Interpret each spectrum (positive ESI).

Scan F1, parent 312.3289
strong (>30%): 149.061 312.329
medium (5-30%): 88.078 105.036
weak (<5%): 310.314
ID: Ion formula C20H42NO+; adduct and structure open. This scan alone may not settle the call. Elutes at 8.9 min.

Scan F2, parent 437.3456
strong (>30%): 437.346 [precursor]
medium (5-30%): 109.103 [C8H13+] 121.105 135.116 [C10H15+] 137.135 149.099 163.151 177.165 [C13H21+] 189.167 191.181 [C14H23+] 233.192 [C16H25O+] 235.172 [C15H23O2+] 287.240 [C20H31O+] 423.370
ID: Ion formula C30H45O2+; adduct and structure open. This scan alone may not settle the call. (p = 0.98). Elutes at 8.9 min.
Structure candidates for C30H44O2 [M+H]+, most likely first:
- 8% CC1CCC2(C)CCC3(C)C(=CC(=O)C4C5(C)C=CC(=O)C(C)(C)C5CCC43C)C2C1C (in silico)
- 5% CC1(C)CCC2(C)CCC3(C)C(=CC(=O)C4C5(C)C=CC(=O)C(C)(C)C5CCC43C)C2C1 (in silico)
- 87% something else

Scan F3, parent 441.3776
strong (>30%): 441.377 [precursor]
medium (5-30%): 149.096 [C10H13O+] 287.239 [C20H31O+]
weak (<5%): 121.103 [C9H13+] 123.117 [C9H15+] 133.102 [C10H13+] 135.119 [C10H15+] 175.150 [C13H19+] 177.167 189.167 191.181 [C14H23+] 235.170 [C15H23O2+] 423.365 [C30H47O+ loss of H2O] 438.349
ID: Likely 11-oxo-alpha-amyrin, CC1CCC2(C)CCC3(C)C(=CC(=O)C4C5(C)CCC(O)C(C)(C)C5CCC43C)C2C1C (C30H48O2, [M+H]+). (p = 0.71). Elutes at 8.9 min.
Structure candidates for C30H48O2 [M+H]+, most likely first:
- 71% 11-oxo-alpha-amyrin, CC1CCC2(C)CCC3(C)C(=CC(=O)C4C5(C)CCC(O)C(C)(C)C5CCC43C)C2C1C
- 16% 11-oxo-beta-amyrin, CC1(C)CCC2(C)CCC3(C)C(=CC(=O)C4C5(C)CCC(O)C(C)(C)C5CCC43C)C2C1
- 13% something else

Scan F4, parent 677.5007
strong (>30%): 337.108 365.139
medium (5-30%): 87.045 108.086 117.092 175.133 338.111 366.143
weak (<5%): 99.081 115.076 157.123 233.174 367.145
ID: Best ion formula, uncertain: C37H70N2NaO7+. This scan alone may not settle the call. Elutes at 9.0 min.

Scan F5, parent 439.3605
strong (>30%): 439.361
medium (5-30%): 133.100 [C10H13+] 135.120 175.147 [C13H19+] 287.240 [C20H31O+] 301.219 [C20H29O2+] 437.354
weak (<5%): 215.177
ID: Ion formula C30H47O2+; adduct and structure open. This scan alone may not settle the call. (p = 0.97). Elutes at 9.1 min.

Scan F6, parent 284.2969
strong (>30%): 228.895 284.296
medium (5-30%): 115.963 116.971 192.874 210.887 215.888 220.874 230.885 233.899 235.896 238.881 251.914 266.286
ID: Best ion formula, uncertain: C18H38NO+. This scan alone may not settle the call. Much of the strong signal is not assigned to this ion. Elutes at 9.2 min.

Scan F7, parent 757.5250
strong (>30%): 757.524 [precursor]
weak (<5%): 117.091 [C6H13O2+] 157.105 175.135 186.124 [C11H17NNa+] 215.149 233.176 447.292 505.338 563.380 621.432 679.466 737.522 755.456
ID: Best ion formula, uncertain: C42H75N2NaO6P+. Another ion of the same compound would help confirm this. (p = 0.86). Elutes at 9.4 min.

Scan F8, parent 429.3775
strong (>30%): 429.376 [precursor]
medium (5-30%): 81.072 [C6H9+] 95.089 111.119 135.117 [C10H15+] 175.113 [C12H15O+] 393.358 411.365 [C29H47O+ loss of H2O] 412.369
weak (<5%): 109.104 149.134 [C11H17+] 173.131 199.146 394.353
ID: [M+H]+ of C29H48O2; a weak lead is CCC(CCC(C)C1CCC2C3C(=O)C=C4CC(O)CCC4(C)C3CCC12C)C(C)C or something close to it. Class: Steroids and steroid derivatives. (p = 0.51). Elutes at 9.4 min.
Structure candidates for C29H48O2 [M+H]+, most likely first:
- 35% CCC(CCC(C)C1CCC2C3C(=O)C=C4CC(O)CCC4(C)C3CCC12C)C(C)C
- 7% CCC(CCC(C)C1CCC2C3C(C=O)=C4CC(O)CCC4(C)C3CCC12C)C(C)C
- 5% Stigmastane-3,6-dione, CCC(CCC(C)C1CCC2C3CC(=O)C4CC(=O)CCC4(C)C3CCC12C)C(C)C
- 53% something else

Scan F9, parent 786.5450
strong (>30%): 786.545 [precursor]
weak (<5%): 99.083 175.135 [C9H19O3+] 186.130 [C13H16N+] 244.169 337.107 389.258 447.297 505.342 506.352 563.381 621.420 679.462 737.513
ID: Probably PC O-36:6, C44H78NO7P, as [M+Na]+. Another ion of the same compound would help confirm this. (p = 0.73). Elutes at 9.5 min.

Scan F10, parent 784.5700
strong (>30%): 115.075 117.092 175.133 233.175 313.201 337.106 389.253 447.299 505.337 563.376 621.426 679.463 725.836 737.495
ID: Best ion formula, uncertain: C44H83NO6PS+. This scan alone may not settle the call. Elutes at 9.6 min.

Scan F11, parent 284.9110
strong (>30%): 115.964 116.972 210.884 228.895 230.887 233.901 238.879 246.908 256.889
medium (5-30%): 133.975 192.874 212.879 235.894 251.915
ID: Likely inorganic or metal-containing ion. (p = 0.80). Elutes at 10.1 min.

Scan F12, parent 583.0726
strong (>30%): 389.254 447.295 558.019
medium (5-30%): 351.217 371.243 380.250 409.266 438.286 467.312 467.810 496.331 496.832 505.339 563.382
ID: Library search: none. Formula: undetermined. Elutes at 10.2 min.

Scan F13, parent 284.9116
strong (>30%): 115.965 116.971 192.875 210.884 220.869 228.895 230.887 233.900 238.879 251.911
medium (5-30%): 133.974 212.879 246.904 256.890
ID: Likely inorganic or metal-containing ion. (p = 0.80). Elutes at 10.5 min.

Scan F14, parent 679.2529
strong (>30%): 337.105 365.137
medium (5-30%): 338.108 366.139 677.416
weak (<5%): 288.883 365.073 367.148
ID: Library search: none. Candidate ion formulas, none certain: C33H43O15+ (score 0.08, explains 86%). Elutes at 10.7 min.

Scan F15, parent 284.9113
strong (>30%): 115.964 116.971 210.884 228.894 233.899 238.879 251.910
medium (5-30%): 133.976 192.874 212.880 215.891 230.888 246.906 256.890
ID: Likely inorganic or metal-containing ion. (p = 0.80). Elutes at 11.1 min.

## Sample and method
Organism or sample type: Homo sapiens
Mass spectrometer: maXis
Preparation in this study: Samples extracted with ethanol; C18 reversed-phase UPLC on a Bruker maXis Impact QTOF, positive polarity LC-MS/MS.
Material: skin swab
Method: C18 RP-UPLC maXis Impact positive mode
Clinical group: healthy late preterm infant
Accession: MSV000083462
